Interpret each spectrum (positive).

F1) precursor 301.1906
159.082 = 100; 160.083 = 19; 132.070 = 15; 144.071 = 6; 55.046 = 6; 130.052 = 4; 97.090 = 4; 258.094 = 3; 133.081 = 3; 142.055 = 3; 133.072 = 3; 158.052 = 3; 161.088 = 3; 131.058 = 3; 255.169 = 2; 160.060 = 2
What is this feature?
Best ion formula, uncertain: C18H25N2O2+. tR 2.0 min.

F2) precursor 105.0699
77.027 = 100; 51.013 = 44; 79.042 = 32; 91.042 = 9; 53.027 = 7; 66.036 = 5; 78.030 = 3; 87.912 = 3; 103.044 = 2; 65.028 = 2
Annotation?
The ion is C8H9+. This scan alone may not settle the call. Some main peaks are unassigned, so the spectrum may be mixed. tR 2.0 min.

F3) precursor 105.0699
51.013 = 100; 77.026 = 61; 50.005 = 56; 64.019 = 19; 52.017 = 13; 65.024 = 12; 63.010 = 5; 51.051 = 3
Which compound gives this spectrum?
Best ion formula, uncertain: C8H9+. Some main peaks are unassigned, so the spectrum may be mixed. tR 2.0 min.

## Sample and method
Source: Antarctic bacteria
MS platform: Agilent QTOF
Preparation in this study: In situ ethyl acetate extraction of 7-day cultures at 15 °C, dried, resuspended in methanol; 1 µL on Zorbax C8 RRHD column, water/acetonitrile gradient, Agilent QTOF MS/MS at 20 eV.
Sample metadata: treatment: sodium nitroprusside (SNP)
Title: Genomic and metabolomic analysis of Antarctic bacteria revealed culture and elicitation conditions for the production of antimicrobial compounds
Tags: Metabolome, Antarctic, Bacteria
MassIVE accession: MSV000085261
